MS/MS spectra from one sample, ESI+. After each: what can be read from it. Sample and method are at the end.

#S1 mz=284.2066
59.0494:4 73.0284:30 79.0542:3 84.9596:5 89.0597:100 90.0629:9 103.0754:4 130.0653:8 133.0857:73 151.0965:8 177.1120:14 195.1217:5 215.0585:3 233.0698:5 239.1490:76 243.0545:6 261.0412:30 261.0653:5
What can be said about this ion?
Ion C12H30NO6+, likely [M+NH4]+ of C12H26O6; structure open. Likely class: Organooxygen compounds. Retention 2.6 min.
Peak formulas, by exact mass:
73.0284 C3H5O2+
89.0597 C4H9O2+ (loss of C8H21NO4)
103.0754 C5H11O2+ (loss of C7H19NO4)
133.0857 C6H13O3+ (loss of C6H17NO3)
151.0965 C6H15O4+ (loss of C6H15NO2)
239.1490 C10H23O6+ (loss of C2H7N)
Structure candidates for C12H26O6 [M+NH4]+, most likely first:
3,6,9,12,15-Pentaoxaheptadecan-1-ol, CCOCCOCCOCCOCCOCCO 0.33
not listed 0.67

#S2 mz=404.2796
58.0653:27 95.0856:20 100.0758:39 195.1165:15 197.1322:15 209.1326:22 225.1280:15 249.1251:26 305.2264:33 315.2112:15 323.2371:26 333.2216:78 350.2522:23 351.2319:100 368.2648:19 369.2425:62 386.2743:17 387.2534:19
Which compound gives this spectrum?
Ion C24H38NO4+, likely [M+H]+ of C24H37NO4; structure open. Likely class: Steroids and steroid derivatives. Retention 3.0 min.
Peak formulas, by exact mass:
58.0653 C3H8N+
95.0856 C7H11+
100.0758 C5H10NO+
195.1165 C15H15+
197.1322 C15H17+
209.1326 C16H17+ (loss of C8H21NO4)
305.2264 C23H29+ (loss of CH9NO4)
315.2112 C24H27+ (loss of H11NO4)
323.2371 C23H31O+ (loss of CH7NO3)
333.2216 C24H29O+ (loss of H9NO3)
351.2319 C24H31O2+ (loss of 2 H2O + NH3)
369.2425 C24H33O3+ (loss of H2O + NH3)
387.2534 C24H35O4+ (loss of NH3)
Structure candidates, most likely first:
3,12-Dioxo-5beta-chol-14-en-24-oic Acid, CC(CCC(=O)O)C1CC=C2C3CCC4CC(=O)CCC4(C)C3CC(=O)C21C as [M+NH4]+ 0.11
CC(CCC(N)=O)C1CCC2C3C(=O)CC4CC(O)CCC4(C)C3CC(=O)C12C as [M+H]+ (in silico) 0.08
not listed 0.81

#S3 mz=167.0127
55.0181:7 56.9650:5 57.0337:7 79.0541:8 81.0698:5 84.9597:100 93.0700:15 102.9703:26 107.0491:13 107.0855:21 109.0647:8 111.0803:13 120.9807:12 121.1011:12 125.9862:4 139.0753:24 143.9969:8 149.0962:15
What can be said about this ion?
Probably not a sample metabolite as such: calcium adduct ion, CaC5H7N2O2+. Retention 2.8 min.

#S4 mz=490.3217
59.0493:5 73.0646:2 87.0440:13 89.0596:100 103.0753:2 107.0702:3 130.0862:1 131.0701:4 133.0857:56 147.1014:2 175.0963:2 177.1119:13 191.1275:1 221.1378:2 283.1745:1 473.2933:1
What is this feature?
[M+NH4]+ of C21H44O11, probably COCCOCCOCCOCCOCCOCCOCCOCCOCCOCCO. Likely class: Organooxygen compounds. Retention 2.7 min.
Peak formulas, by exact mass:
59.0493 C3H7O+
87.0440 C4H7O2+
89.0596 C4H9O2+
133.0857 C6H13O3+
177.1119 C8H17O4+
Structure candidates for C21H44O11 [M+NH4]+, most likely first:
COCCOCCOCCOCCOCCOCCOCCOCCOCCOCCO 0.72
not listed 0.28

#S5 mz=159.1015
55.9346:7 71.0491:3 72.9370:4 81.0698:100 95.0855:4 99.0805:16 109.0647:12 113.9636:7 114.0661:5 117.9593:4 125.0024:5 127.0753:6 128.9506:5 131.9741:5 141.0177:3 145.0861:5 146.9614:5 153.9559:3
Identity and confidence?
Tentative composition C8H15O3+. The call may need more than this one scan. Retention 2.6 min.
Peak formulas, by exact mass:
81.0698 C6H9+ (loss of C2H6O3)
99.0805 C6H11O+ (loss of C2H4O2)
109.0647 C7H9O+ (loss of CH6O2)
127.0753 C7H11O2+ (loss of CH4O)
145.0861 C7H13O3+ (loss of CH2)

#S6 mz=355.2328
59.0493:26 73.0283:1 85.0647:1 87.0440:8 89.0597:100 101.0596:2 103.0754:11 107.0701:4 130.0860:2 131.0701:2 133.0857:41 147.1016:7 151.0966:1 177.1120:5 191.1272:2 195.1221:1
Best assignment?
Tentatively COCCOCCOCCOCCOCCOCCOCCCO or a related isomer (C16H34O8, [M+H]+). Likely class: Organooxygen compounds. Retention 2.7 min.
Peak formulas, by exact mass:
59.0493 C3H7O+
87.0440 C4H7O2+
89.0597 C4H9O2+
103.0754 C5H11O2+
133.0857 C6H13O3+
147.1016 C7H15O3+
177.1120 C8H17O4+ (loss of C8H18O4)
Structure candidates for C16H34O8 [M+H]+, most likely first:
COCCOCCOCCOCCOCCOCCOCCOC 0.23
COCCOCCOCCOCCOCCOCCOCCCO 0.05
not listed 0.72

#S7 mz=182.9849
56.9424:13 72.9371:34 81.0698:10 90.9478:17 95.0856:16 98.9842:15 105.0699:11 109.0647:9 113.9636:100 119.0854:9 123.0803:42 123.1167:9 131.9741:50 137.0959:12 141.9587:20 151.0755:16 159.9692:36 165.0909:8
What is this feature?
Likely inorganic or metal-containing ion. A better scan would help confirm this. Retention 2.8 min.

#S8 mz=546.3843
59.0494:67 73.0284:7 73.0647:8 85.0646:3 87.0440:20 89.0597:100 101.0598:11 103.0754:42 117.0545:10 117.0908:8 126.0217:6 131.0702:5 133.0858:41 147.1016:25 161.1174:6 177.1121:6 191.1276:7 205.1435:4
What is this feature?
Tentative composition C25H56NO11+. Likely class: Organooxygen compounds. Retention 2.9 min.
Peak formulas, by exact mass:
59.0494 C3H7O+
73.0284 C3H5O2+
73.0647 C4H9O+
87.0440 C4H7O2+
89.0597 C4H9O2+
101.0598 C5H9O2+
103.0754 C5H11O2+
117.0545 C5H9O3+
117.0908 C6H13O2+
131.0702 C6H11O3+
133.0858 C6H13O3+
147.1016 C7H15O3+
161.1174 C8H17O3+
177.1121 C8H17O4+
191.1276 C9H19O4+
Structure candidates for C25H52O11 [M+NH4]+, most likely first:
CCCCOCCOCCOCCOCCOCCOCCOCCOCCOCCOCCOC 0.24
not listed 0.76

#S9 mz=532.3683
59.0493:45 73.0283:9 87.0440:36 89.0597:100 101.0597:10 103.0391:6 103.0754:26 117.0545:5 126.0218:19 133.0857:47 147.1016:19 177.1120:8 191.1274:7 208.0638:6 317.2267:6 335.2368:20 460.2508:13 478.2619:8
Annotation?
Ion C24H54NO11+, likely [M+NH4]+ of C24H50O11; structure open. Likely class: Organooxygen compounds. Retention 2.9 min.
Peak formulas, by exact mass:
59.0493 C3H7O+
73.0283 C3H5O2+
87.0440 C4H7O2+
89.0597 C4H9O2+
101.0597 C5H9O2+
103.0391 C4H7O3+
103.0754 C5H11O2+
117.0545 C5H9O3+
133.0857 C6H13O3+
147.1016 C7H15O3+
177.1120 C8H17O4+
191.1274 C9H19O4+
Structure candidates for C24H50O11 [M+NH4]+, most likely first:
COCCOCCOCCOCCOCCOCCOCCOCCOCCOCCOC(C)C 0.17
not listed 0.83

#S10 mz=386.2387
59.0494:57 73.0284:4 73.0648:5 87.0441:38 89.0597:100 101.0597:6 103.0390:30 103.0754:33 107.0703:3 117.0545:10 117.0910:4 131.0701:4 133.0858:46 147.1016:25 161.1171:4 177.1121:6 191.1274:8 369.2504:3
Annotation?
Ion C16H36NO9+, likely [M+NH4]+ of C16H32O9; structure open. Retention 2.7 min.
Peak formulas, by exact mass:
59.0494 C3H7O+
73.0648 C4H9O+
87.0441 C4H7O2+
89.0597 C4H9O2+
101.0597 C5H9O2+
103.0390 C4H7O3+
103.0754 C5H11O2+
117.0545 C5H9O3+
133.0858 C6H13O3+
147.1016 C7H15O3+
177.1121 C8H17O4+
191.1274 C9H19O4+ (loss of C7H17NO5)

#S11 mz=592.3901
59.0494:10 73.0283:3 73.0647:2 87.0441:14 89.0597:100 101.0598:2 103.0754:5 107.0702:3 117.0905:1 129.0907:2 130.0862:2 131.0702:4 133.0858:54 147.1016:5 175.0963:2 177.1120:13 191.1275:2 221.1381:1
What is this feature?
Ion C26H58NO13+, likely [M+NH4]+ of C26H54O13; structure open. Likely class: Organooxygen compounds. Retention 2.8 min.
Peak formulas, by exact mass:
59.0494 C3H7O+
87.0441 C4H7O2+
89.0597 C4H9O2+
103.0754 C5H11O2+
131.0702 C6H11O3+
133.0858 C6H13O3+
147.1016 C7H15O3+
177.1120 C8H17O4+
Structure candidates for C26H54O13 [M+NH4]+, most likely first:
CCOCCOCCOCCOCCOCCOCCOCCOCCOCCOCCOCCOCCO 0.16
OCCOCCOCCOCCOCCOCCCCOCCOCCOCCOCCOCCOCCO 0.09
not listed 0.75

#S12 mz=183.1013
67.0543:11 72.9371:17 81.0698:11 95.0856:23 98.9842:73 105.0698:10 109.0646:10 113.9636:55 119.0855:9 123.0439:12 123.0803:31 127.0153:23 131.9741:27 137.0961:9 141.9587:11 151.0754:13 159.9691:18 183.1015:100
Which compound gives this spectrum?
Ion C10H15O3+, likely [M+H]+ of C10H14O3; structure open. Some main peaks are unassigned, so the spectrum may be mixed. Retention 2.9 min.

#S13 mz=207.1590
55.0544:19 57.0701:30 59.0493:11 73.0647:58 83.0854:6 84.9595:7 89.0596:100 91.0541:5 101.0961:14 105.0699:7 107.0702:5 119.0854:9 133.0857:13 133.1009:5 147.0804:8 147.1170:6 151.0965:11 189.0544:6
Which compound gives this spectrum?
Tentatively Triethylene glycol monobutyl ether, CCCCOCCOCCOCCO (C10H22O4, [M+H]+). Likely class: Organooxygen compounds. Retention 2.9 min.
Peak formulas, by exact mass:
55.0544 C4H7+ (loss of C6H16O4)
57.0701 C4H9+ (loss of C6H14O4)
59.0493 C3H7O+ (loss of C7H16O3)
73.0647 C4H9O+ (loss of C6H14O3)
83.0854 C6H11+ (loss of C4H12O4)
89.0596 C4H9O2+ (loss of C6H14O2)
91.0541 C7H7+ (loss of C3H16O4)
101.0961 C6H13O+ (loss of C4H10O3)
105.0699 C8H9+ (loss of C2H14O4)
107.0702 C4H11O3+ (loss of C6H12O)
119.0854 C9H11+ (loss of CH12O4)
133.0857 C6H13O3+ (loss of C4H10O)
151.0965 C6H15O4+ (loss of C4H8)
Structure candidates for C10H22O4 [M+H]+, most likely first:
Triethylene glycol monobutyl ether, CCCCOCCOCCOCCO 0.68
not listed 0.32

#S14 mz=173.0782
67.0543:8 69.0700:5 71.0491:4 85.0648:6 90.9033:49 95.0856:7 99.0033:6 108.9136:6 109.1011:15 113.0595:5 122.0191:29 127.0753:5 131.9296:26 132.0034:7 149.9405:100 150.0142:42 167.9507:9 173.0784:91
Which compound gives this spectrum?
Composition C6H14NaO4+; not identified further. Another ion of the same compound would help confirm this. Some main peaks are unassigned, so the spectrum may be mixed. Retention 2.6 min.

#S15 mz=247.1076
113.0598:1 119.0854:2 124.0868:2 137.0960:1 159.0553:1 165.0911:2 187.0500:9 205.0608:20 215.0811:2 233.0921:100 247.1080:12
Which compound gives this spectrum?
[M+H]+ of C13H14N2O3, probably CCn1cc(C(=O)OC)c(=O)c2ccc(C)nc21. Retention 2.9 min.
Peak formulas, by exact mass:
187.0500 C10H7N2O2+ (loss of C3H8O)
205.0608 C10H9N2O3+ (loss of C3H6)
233.0921 C12H13N2O3+ (loss of CH2)
247.1080 precursor
Structure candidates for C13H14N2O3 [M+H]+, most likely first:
CCn1cc(C(=O)OC)c(=O)c2ccc(C)nc21 0.75
not listed 0.25

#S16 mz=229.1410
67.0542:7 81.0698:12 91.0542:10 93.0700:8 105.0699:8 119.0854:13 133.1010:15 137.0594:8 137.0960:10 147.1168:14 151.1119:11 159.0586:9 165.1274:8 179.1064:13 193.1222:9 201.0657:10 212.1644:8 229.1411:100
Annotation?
No confident formula. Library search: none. Retention 2.9 min.

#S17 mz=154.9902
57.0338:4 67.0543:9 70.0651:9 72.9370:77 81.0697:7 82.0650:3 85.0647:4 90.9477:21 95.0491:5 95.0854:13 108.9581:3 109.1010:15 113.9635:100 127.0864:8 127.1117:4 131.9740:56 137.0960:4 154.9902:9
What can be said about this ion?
Likely inorganic or metal-containing ion. Retention 2.8 min.

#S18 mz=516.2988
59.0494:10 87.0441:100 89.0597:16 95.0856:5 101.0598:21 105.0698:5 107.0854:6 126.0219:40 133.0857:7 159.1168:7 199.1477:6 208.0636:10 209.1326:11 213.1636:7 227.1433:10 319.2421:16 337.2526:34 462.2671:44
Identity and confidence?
Likely Taurocholic acid, CC(CCC(=O)NCCS(=O)(=O)O)C1CCC2C3C(O)CC4CC(O)CCC4(C)C3CC(O)C12C or a close isomer (C26H45NO7S, [M+H]+). Likely class: Steroids and steroid derivatives. Retention 3.0 min.
Peak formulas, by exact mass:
59.0494 C3H7O+
87.0441 C4H7O2+
95.0856 C7H11+
101.0598 C5H9O2+
105.0698 C8H9+
107.0854 C8H11+
126.0219 C2H8NO3S+
159.1168 C12H15+
199.1477 C15H19+
208.0636 C7H14NO4S+
209.1326 C16H17+
213.1636 C16H21+
227.1433 C16H19O+
319.2421 C24H31+ (loss of C2H15NO7S)
337.2526 C24H33O+ (loss of C2H13NO6S)
462.2671 C26H40NO4S+ (loss of 3 H2O)
Structure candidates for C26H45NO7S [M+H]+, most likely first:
CC(CCC(=O)NCCS(=O)(=O)O)C1CCC2C3(O)CCC4CC(O)CCC4(C)C3CC(O)C12C 0.08
Taurocholic acid, CC(CCC(=O)NCCS(=O)(=O)O)C1CCC2C3C(O)CC4CC(O)CCC4(C)C3CC(O)C12C 0.07
not listed 0.85

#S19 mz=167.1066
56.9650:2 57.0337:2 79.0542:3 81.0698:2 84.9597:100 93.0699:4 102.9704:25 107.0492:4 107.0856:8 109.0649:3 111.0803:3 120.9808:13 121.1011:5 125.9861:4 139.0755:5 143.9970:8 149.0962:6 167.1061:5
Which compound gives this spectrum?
Tentative composition C10H15O2+. Some main peaks are unassigned, so the spectrum may be mixed. Retention 2.7 min.

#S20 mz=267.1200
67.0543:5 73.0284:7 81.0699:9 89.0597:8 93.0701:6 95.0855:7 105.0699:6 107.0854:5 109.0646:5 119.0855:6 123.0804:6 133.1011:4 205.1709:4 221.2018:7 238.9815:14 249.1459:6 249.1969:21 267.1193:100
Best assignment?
Composition C12H20NaO5+; not identified further. Another ion of the same compound would help confirm this. Retention 3.0 min.
Peak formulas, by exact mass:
67.0543 C5H7+
73.0284 C3H5O2+ (loss of C9H15NaO3)
81.0699 C6H9+ (loss of C6H11NaO5)
89.0597 C4H9O2+ (loss of C8H11NaO3)
93.0701 C7H9+ (loss of C5H11NaO5)
95.0855 C7H11+ (loss of C5H9NaO5)
105.0699 C8H9+ (loss of C4H11NaO5)
107.0854 C8H11+ (loss of C4H9NaO5)
109.0646 C7H9O+ (loss of C5H11NaO4)
119.0855 C9H11+ (loss of C3H9NaO5)
123.0804 C8H11O+ (loss of C4H9NaO4)
133.1011 C10H13+ (loss of C2H7NaO5)
267.1193 precursor

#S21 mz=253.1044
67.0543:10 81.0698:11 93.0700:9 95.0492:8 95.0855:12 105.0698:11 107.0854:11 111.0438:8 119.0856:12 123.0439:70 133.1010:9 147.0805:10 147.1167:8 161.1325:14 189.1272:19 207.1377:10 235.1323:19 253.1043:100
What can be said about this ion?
Tentative composition C11H18NaO5+. Another ion of the same compound would help confirm this. Retention 2.9 min.
Peak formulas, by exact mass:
67.0543 C5H7+ (loss of C6H11NaO5)
81.0698 C6H9+ (loss of C5H9NaO5)
93.0700 C7H9+ (loss of C4H9NaO5)
95.0492 C6H7O+ (loss of C5H11NaO4)
95.0855 C7H11+ (loss of C4H7NaO5)
105.0698 C8H9+ (loss of C3H9NaO5)
107.0854 C8H11+ (loss of C3H7NaO5)
111.0438 C6H7O2+ (loss of C5H11NaO3)
119.0856 C9H11+ (loss of C2H7NaO5)
123.0439 C7H7O2+ (loss of C4H11NaO3)
133.1010 C10H13+ (loss of CH5NaO5)
147.0805 C10H11O+ (loss of CH7NaO4)
253.1043 precursor

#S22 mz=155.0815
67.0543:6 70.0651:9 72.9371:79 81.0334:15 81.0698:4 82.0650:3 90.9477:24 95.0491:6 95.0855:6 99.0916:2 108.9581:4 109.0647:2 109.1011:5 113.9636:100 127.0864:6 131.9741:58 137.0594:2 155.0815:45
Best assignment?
Composition C7H11N2O2+; not identified further. Some main peaks are unassigned, so the spectrum may be mixed. Retention 2.7 min.

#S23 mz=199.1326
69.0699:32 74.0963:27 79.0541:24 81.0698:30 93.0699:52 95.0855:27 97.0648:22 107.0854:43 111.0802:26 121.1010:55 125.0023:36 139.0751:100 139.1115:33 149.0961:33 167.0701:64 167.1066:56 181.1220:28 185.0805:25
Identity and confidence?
Ion C11H19O3+, likely [M+H]+ of C11H18O3; structure open. Retention 2.8 min.
Peak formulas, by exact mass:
69.0699 C5H9+ (loss of C6H10O3)
79.0541 C6H7+ (loss of C5H12O3)
81.0698 C6H9+ (loss of C5H10O3)
93.0699 C7H9+ (loss of C4H10O3)
95.0855 C7H11+ (loss of C4H8O3)
97.0648 C6H9O+ (loss of C5H10O2)
107.0854 C8H11+ (loss of C3H8O3)
111.0802 C7H11O+ (loss of C4H8O2)
139.0751 C8H11O2+ (loss of C3H8O)
139.1115 C9H15O+ (loss of C2H4O2)
149.0961 C10H13O+ (loss of CH6O2)
167.1066 C10H15O2+ (loss of CH4O)
181.1220 C11H17O2+ (loss of H2O)

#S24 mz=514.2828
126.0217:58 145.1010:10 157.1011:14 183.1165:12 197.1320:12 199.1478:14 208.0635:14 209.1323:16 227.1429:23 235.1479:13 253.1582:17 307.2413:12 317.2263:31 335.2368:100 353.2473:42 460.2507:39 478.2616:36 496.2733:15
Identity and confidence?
Tentatively 7-oxo-taurodeoxycholate, CC(CCC(=O)NCCS(=O)(=O)O)C1CCC2C3C(=O)CC4CC(O)CCC4(C)C3CC(O)C12C (C26H43NO7S, [M+H]+). Likely class: Steroids and steroid derivatives. Retention 2.9 min.
Peak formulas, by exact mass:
126.0217 C2H8NO3S+
145.1010 C11H13+
157.1011 C12H13+
183.1165 C14H15+
197.1320 C15H17+
199.1478 C15H19+
208.0635 C7H14NO4S+
209.1323 C16H17+
227.1429 C16H19O+
235.1479 C18H19+
253.1582 C18H21O+
307.2413 C23H31+
317.2263 C24H29+ (loss of C2H15NO7S)
335.2368 C24H31O+ (loss of C2H13NO6S)
353.2473 C24H33O2+ (loss of C2H11NO5S)
460.2507 C26H38NO4S+ (loss of 3 H2O)
478.2616 C26H40NO5S+ (loss of 2 H2O)
496.2733 C26H42NO6S+ (loss of H2O)
Structure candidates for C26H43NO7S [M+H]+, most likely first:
7-oxo-taurodeoxycholate, CC(CCC(=O)NCCS(=O)(=O)O)C1CCC2C3C(=O)CC4CC(O)CCC4(C)C3CC(O)C12C 0.53
not listed 0.47

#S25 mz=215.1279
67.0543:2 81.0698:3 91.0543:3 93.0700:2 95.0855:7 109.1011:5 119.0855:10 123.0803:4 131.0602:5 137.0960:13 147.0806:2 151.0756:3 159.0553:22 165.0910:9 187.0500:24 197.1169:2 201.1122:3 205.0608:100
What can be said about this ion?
Composition C11H19O4+; not identified further. A better scan would help confirm this. Some main peaks are unassigned, so the spectrum may be mixed. Retention 3.0 min.

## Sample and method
Source given for the study: community of bacterial strains
Instrument: Q Exactive Plus
Setting: sponge inner cup
Medium: marine broth
Material: bacterial culture ethyl acetate extract
Extract: ethyl acetate
Method: Q Exactive Plus, C18, positive mode
Project: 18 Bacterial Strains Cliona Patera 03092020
